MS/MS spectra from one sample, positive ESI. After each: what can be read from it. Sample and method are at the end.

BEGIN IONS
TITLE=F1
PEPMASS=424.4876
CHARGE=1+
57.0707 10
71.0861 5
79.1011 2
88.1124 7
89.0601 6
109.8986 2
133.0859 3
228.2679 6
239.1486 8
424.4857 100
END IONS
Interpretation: Small ions: 89.0601 C4H9O2+, 88.1124 C5H14N+, 71.0861 C5H11+, 57.0707 C4H9+. Elutes at 3.4 min. Collision energy 40.

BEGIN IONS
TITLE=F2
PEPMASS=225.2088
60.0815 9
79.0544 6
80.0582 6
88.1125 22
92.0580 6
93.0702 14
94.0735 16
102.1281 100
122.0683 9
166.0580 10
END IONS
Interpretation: Small ions: 102.1281 C6H16N+, 88.1125 C5H14N+, 60.0815 C3H10N+. The spectrum may be mixed. Elutes at 3.4 min. Collision energy 40.

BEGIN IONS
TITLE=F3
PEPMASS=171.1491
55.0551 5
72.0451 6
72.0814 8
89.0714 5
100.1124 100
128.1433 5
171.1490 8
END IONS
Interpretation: Likely formula C9H18N2O ([M+H]+, ion C9H19N2O+). Confidence 0.87. The spectrum may be mixed. Elutes at 3.4 min. Collision energy 40.
Annotated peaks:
- m/z 55.0551 C4H7+ (loss of C5H12N2O)
- m/z 72.0451 C3H6NO+ (loss of C6H13N)
- m/z 72.0814 C4H10N+ (loss of C5H9NO)
- m/z 89.0714 C3H9N2O+ (loss of C6H10)
- m/z 100.1124 C6H14N+ (loss of C3H5NO)
- m/z 128.1433 C8H18N+ (loss of HNCO)
- m/z 171.1490 C9H19N2O+ precursor
Ranked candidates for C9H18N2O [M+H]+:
- 2-amino-N-cyclohexylpropanamide, CC(N)C(=O)NC1CCCCC1 (0.21)
- something else (0.79)

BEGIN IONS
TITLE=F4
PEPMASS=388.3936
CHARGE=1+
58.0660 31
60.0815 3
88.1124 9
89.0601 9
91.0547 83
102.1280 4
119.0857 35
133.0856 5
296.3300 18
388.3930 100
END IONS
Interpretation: Likely N-Benzyldimethylstearyl ammonium, CCCCCCCCCCCCCCCCCC[N+](C)(C)Cc1ccccc1 or a close isomer (C27H50N, [M]+). Confidence 0.80. Elutes at 3.5 min. Collision energy 40.
Annotated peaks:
- m/z 58.0660 C3H8N+
- m/z 60.0815 C3H10N+
- m/z 88.1124 C5H14N+
- m/z 91.0547 C7H7+
- m/z 102.1280 C6H16N+
- m/z 119.0857 C9H11+
- m/z 388.3930 C27H50N+ precursor
Ranked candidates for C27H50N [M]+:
- N-Benzyldimethylstearyl ammonium, CCCCCCCCCCCCCCCCCC[N+](C)(C)Cc1ccccc1 (0.80)
- hexadecyl-dimethyl-(1-phenylpropan-2-yl)azanium, CCCCCCCCCCCCCCCC[N+](C)(C)C(C)Cc1ccccc1 (0.12)
- something else (0.08)

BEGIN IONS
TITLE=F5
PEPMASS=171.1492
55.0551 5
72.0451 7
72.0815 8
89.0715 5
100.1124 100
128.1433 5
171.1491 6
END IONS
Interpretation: Likely formula C9H18N2O ([M+H]+, ion C9H19N2O+). Confidence 0.87. The spectrum may be mixed. Elutes at 3.7 min. Collision energy 40.
Annotated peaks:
- m/z 55.0551 C4H7+ (loss of C5H12N2O)
- m/z 72.0451 C3H6NO+ (loss of C6H13N)
- m/z 72.0815 C4H10N+ (loss of C5H9NO)
- m/z 89.0715 C3H9N2O+ (loss of C6H10)
- m/z 100.1124 C6H14N+ (loss of C3H5NO)
- m/z 128.1433 C8H18N+ (loss of HNCO)
- m/z 171.1491 C9H19N2O+ precursor
Ranked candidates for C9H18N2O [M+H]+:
- 2-amino-N-cyclohexylpropanamide, CC(N)C(=O)NC1CCCCC1 (0.21)
- something else (0.79)

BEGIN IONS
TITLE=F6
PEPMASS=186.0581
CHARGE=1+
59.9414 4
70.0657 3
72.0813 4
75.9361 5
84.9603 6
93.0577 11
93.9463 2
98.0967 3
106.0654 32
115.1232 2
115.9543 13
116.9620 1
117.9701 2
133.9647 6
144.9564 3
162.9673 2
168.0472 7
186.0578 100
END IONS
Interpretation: Tentative composition C8H12NO2S+. The call may need more than this one scan. Confidence 0.65. Elutes at 3.9 min. Collision energy 40.
Annotated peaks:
- m/z 70.0657 C4H8N+ (loss of C4H4O2S)
- m/z 72.0813 C4H10N+ (loss of C4H2O2S)
- m/z 93.0577 C6H7N+•
- m/z 98.0967 C6H12N+ (loss of C2O2S)
- m/z 106.0654 C7H8N+ (loss of CH4O2S)
- m/z 186.0578 C8H12NO2S+ precursor

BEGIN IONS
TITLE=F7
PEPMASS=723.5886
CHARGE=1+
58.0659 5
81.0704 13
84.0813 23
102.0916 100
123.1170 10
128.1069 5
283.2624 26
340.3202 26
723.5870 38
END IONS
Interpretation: Tentative composition C42H79N2O7+. Confidence 0.69. Elutes at 3.3 min. Collision energy 40.
Annotated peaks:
- m/z 58.0659 C3H8N+
- m/z 81.0704 C6H9+
- m/z 84.0813 C5H10N+
- m/z 102.0916 C5H12NO+
- m/z 123.1170 C9H15+
- m/z 128.1069 C7H14NO+
- m/z 283.2624 C18H35O2+
- m/z 340.3202 C21H42NO2+
- m/z 723.5870 C42H79N2O7+ precursor

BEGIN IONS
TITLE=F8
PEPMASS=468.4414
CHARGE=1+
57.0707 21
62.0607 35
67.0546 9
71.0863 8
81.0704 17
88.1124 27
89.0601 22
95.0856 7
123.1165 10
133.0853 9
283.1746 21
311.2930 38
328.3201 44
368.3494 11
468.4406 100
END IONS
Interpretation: Tentative composition C29H58NO3+. The call may need more than this one scan. Confidence 0.52. Elutes at 2.8 min. Collision energy 40.
Annotated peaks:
- m/z 57.0707 C4H9+
- m/z 62.0607 C2H8NO+
- m/z 67.0546 C5H7+
- m/z 71.0863 C5H11+
- m/z 81.0704 C6H9+
- m/z 88.1124 C5H14N+
- m/z 95.0856 C7H11+
- m/z 123.1165 C9H15+
- m/z 328.3201 C20H42NO2+ (loss of C9H16O)
- m/z 468.4406 C29H58NO3+ precursor
Ranked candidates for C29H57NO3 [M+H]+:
- CCCCCCCCCCCCCCCCCC(=O)OCCN1C(C)(C)CC(O)CC1(C)C (0.13)
- something else (0.87)

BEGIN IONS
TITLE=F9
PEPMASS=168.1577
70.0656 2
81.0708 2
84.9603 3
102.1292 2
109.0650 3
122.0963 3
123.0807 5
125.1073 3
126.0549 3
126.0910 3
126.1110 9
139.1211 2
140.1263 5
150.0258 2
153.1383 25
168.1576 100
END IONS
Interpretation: The ion is C10H19N2+. The selected precursor is its M+1 isotope peak. Elutes at 3.0 min. Collision energy 40.

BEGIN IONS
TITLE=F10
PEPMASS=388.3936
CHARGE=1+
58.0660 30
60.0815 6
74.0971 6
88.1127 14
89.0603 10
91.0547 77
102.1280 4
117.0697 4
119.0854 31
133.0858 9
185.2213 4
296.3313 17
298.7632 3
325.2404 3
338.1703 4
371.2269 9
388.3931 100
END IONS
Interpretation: Likely N-Benzyldimethylstearyl ammonium, CCCCCCCCCCCCCCCCCC[N+](C)(C)Cc1ccccc1 or a close isomer (C27H50N, [M]+). Likely class: Benzene and substituted derivatives. Confidence 0.80. The spectrum may be mixed. Elutes at 3.0 min. Collision energy 40.
Annotated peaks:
- m/z 58.0660 C3H8N+
- m/z 60.0815 C3H10N+
- m/z 74.0971 C4H12N+
- m/z 88.1127 C5H14N+
- m/z 91.0547 C7H7+
- m/z 102.1280 C6H16N+
- m/z 117.0697 C9H9+
- m/z 119.0854 C9H11+
- m/z 296.3313 C20H42N+ (loss of C7H8)
- m/z 388.3931 C27H50N+ precursor
Ranked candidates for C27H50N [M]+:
- N-Benzyldimethylstearyl ammonium, CCCCCCCCCCCCCCCCCC[N+](C)(C)Cc1ccccc1 (0.80)
- hexadecyl-dimethyl-(1-phenylpropan-2-yl)azanium, CCCCCCCCCCCCCCCC[N+](C)(C)C(C)Cc1ccccc1 (0.12)
- something else (0.08)

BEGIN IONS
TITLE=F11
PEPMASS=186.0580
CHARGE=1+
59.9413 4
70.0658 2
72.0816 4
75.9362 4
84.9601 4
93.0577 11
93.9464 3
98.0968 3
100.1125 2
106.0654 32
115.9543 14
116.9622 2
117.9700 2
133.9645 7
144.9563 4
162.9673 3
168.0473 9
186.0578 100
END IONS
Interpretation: Tentative composition C8H12NO2S+. The call may need more than this one scan. Confidence 0.74. Elutes at 3.6 min. Collision energy 40.
Annotated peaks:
- m/z 70.0658 C4H8N+ (loss of C4H4O2S)
- m/z 72.0816 C4H10N+ (loss of C4H2O2S)
- m/z 93.0577 C6H7N+•
- m/z 98.0968 C6H12N+ (loss of C2O2S)
- m/z 106.0654 C7H8N+ (loss of CH4O2S)
- m/z 168.0473 C8H10NOS+ (loss of H2O)
- m/z 186.0578 C8H12NO2S+ precursor

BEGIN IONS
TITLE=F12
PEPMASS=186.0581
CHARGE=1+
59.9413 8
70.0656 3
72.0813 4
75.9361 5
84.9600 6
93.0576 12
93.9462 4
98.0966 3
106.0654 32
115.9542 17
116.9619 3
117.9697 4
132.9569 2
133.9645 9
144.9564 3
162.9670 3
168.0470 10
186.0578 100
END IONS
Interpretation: Tentative composition C8H12NO2S+. The call may need more than this one scan. Elutes at 3.1 min. Collision energy 40.

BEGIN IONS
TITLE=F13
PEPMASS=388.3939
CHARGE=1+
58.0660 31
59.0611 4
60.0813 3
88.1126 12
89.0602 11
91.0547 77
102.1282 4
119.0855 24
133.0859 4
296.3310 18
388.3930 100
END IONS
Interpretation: Likely N-Benzyldimethylstearyl ammonium, CCCCCCCCCCCCCCCCCC[N+](C)(C)Cc1ccccc1 or a close isomer (C27H50N, [M]+). Likely class: Benzene and substituted derivatives. Confidence 0.80. The spectrum may be mixed. Elutes at 3.8 min. Collision energy 40.
Annotated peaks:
- m/z 58.0660 C3H8N+
- m/z 60.0813 C3H10N+
- m/z 88.1126 C5H14N+
- m/z 91.0547 C7H7+
- m/z 102.1282 C6H16N+
- m/z 119.0855 C9H11+
- m/z 296.3310 C20H42N+ (loss of C7H8)
- m/z 388.3930 C27H50N+ precursor
Ranked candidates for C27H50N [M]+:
- N-Benzyldimethylstearyl ammonium, CCCCCCCCCCCCCCCCCC[N+](C)(C)Cc1ccccc1 (0.80)
- hexadecyl-dimethyl-(1-phenylpropan-2-yl)azanium, CCCCCCCCCCCCCCCC[N+](C)(C)C(C)Cc1ccccc1 (0.12)
- something else (0.08)

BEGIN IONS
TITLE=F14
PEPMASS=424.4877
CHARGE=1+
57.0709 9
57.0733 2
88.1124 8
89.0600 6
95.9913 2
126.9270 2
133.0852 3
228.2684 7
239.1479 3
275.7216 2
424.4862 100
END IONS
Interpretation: The ion is C29H62N+. This scan alone may not settle the call. Confidence 0.97. Elutes at 3.7 min. Collision energy 40.
Annotated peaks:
- m/z 57.0709 C4H9+
- m/z 88.1124 C5H14N+
- m/z 228.2684 C15H34N+ (loss of C14H28)
- m/z 424.4862 C29H62N+ precursor
Ranked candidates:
- N-methyl-N-tetradecyltetradecan-1-amine, CCCCCCCCCCCCCCN(C)CCCCCCCCCCCCCC as [M+H]+ (0.09)
- butyl-didodecyl-methylazanium, CCCCCCCCCCCC[N+](C)(CCCC)CCCCCCCCCCCC as [M]+ (0.06)
- CCCCCCCCCCCCCC[N+](C)(CCCC)CCCCCCCCCC as [M]+ (in silico) (0.04)
- dimethyl-tetradecyl-tridecylazanium, CCCCCCCCCCCCCC[N+](C)(C)CCCCCCCCCCCCC as [M]+ (0.04)
- something else (0.77)

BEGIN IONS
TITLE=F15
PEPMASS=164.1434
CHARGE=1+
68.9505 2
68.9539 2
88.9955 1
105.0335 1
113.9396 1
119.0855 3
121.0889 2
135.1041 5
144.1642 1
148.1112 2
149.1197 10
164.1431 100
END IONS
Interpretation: Likely formula C11H17N ([M+H]+, ion C11H18N+). Confidence 0.90. Elutes at 3.7 min. Collision energy 40.
Annotated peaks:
- m/z 119.0855 C9H11+ (loss of C2H7N)
- m/z 121.0889 C8H11N+•
- m/z 135.1041 C9H13N+•
- m/z 149.1197 C10H15N+•
- m/z 164.1431 C11H18N+ precursor

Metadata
Source: Mus musculus
MS platform: Thermo Q Exactive Plus Orbitrap
Material: heart
Genotype: Fgf21 floxed control (wild type)
Method: positive ion mode, reversed phase C18
Time: 2 weeks post-surgery
Treatment: sham surgery (control)
Data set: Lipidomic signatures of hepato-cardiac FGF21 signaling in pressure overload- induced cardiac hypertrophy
